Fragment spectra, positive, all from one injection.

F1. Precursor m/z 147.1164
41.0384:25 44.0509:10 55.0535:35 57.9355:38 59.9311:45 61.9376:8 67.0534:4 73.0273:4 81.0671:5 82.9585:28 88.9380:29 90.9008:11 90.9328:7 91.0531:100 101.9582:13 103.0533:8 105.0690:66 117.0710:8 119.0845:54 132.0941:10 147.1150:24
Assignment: Ion formula probably C11H15+. This spectrum alone may not be enough to confirm it.

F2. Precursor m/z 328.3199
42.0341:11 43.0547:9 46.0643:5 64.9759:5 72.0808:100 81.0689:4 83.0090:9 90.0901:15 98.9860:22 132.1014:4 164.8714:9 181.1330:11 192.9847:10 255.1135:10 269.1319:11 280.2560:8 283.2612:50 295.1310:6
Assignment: Ion formula probably C20H42NO2+. This spectrum alone may not be enough to confirm it.

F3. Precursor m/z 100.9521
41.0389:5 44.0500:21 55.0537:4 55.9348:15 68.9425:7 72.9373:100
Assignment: No confident match or formula.

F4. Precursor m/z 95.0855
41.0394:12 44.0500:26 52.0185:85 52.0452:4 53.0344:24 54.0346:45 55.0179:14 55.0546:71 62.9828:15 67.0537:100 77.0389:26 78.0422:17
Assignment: Ion formula probably C7H11+.

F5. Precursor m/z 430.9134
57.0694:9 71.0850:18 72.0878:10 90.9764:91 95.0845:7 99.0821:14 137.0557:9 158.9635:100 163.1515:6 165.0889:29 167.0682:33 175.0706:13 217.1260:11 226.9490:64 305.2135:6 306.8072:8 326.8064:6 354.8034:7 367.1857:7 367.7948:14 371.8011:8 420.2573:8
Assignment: Fragments with one fitting formula: 71.0850 C5H11+, 57.0694 C4H9+.

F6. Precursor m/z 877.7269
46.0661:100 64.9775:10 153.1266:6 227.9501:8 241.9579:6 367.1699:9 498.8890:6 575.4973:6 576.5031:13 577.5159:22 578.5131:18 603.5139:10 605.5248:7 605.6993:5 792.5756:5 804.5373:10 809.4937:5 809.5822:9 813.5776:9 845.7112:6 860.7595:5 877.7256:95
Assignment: Ion formula probably C57H97O6+.

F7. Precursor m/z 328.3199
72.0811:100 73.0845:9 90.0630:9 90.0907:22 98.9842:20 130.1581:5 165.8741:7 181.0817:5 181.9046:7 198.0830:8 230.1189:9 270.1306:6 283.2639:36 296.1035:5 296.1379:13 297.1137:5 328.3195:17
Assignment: Ion formula probably C20H42NO2+. This spectrum alone may not be enough to confirm it. (p = 0.73).
Peak formulas, by exact mass: 72.0811 C4H10N+; 90.0907 C4H12NO+; 130.1581 C8H20N+; 283.2639 C18H35O2+ loss of C2H7N; 328.3195 C20H42NO2+ (precursor)
Chance of each structure for C20H41NO2 [M+H]+: 1-(dimethylamino)ethyl hexadecanoate, CCCCCCCCCCCCCCCC(=O)OC(C)N(C)C (12%); 2-(dimethylamino)ethyl hexadecanoate, CCCCCCCCCCCCCCCC(=O)OCCN(C)C (9%); other (79%)

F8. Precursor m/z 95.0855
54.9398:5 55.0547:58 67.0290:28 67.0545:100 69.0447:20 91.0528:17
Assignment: The ion is C7H11+. A better scan would help confirm this. (p = 0.90).
Peak formulas, by exact mass: 55.0547 C4H7+ loss of C3H4; 67.0545 C5H7+ loss of C2H4

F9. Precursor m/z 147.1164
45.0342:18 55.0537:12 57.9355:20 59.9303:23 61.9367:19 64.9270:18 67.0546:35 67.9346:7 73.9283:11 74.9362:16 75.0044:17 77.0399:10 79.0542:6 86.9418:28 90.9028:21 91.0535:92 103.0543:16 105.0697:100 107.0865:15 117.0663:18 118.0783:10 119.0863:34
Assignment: The ion is C11H15+. A better scan would help confirm this. (p = 0.93).
Peak formulas, by exact mass: 55.0537 C4H7+ loss of C7H8; 67.0546 C5H7+ loss of C6H8; 79.0542 C6H7+ loss of C5H8; 91.0535 C7H7+ loss of C4H8; 103.0543 C8H7+ loss of C3H8; 105.0697 C8H9+ loss of C3H6; 119.0863 C9H11+ loss of C2H4

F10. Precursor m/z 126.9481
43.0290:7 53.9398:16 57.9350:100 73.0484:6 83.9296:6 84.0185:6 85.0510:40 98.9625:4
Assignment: Likely inorganic or metal-containing ion. (p = 0.80).

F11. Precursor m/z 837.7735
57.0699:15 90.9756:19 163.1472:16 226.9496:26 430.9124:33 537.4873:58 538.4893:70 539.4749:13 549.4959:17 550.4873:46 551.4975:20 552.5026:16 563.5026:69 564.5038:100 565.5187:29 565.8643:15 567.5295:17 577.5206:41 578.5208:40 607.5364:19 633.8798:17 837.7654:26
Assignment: Fragments with one fitting formula: 163.1472 C12H19+, 57.0699 C4H9+.

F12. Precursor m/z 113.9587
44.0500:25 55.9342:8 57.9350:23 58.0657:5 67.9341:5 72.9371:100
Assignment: Likely inorganic or metal-containing ion. (p = 0.80).

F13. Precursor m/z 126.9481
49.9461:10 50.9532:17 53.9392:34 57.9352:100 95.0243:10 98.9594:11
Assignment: Likely inorganic or metal-containing ion. (p = 0.80).

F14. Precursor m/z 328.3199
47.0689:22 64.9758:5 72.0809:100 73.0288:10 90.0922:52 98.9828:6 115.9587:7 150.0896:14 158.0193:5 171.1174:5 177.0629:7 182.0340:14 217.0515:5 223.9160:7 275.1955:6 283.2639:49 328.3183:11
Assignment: Ion formula probably C20H42NO2+. This spectrum alone may not be enough to confirm it. (p = 0.72).
Peak formulas, by exact mass: 72.0809 C4H10N+; 73.0288 C3H5O2+; 90.0922 C4H12NO+; 283.2639 C18H35O2+ loss of C2H7N; 328.3183 C20H42NO2+ (precursor)
Chance of each structure for C20H41NO2 [M+H]+: 1-(dimethylamino)ethyl hexadecanoate, CCCCCCCCCCCCCCCC(=O)OC(C)N(C)C (12%); 2-(dimethylamino)ethyl hexadecanoate, CCCCCCCCCCCCCCCC(=O)OCCN(C)C (9%); other (79%)

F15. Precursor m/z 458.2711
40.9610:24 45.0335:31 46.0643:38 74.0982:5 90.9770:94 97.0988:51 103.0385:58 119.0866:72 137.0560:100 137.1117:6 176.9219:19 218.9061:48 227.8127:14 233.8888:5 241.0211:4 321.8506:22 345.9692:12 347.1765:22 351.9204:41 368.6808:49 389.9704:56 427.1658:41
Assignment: Fragments with one fitting formula: 103.0385 C4H7O3+, 46.0643 C2H8N+, 45.0335 C2H5O+.

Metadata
Organism or sample type: Homo sapiens
Mass spectrometer: 6545 Q-TOF LC/MS
Study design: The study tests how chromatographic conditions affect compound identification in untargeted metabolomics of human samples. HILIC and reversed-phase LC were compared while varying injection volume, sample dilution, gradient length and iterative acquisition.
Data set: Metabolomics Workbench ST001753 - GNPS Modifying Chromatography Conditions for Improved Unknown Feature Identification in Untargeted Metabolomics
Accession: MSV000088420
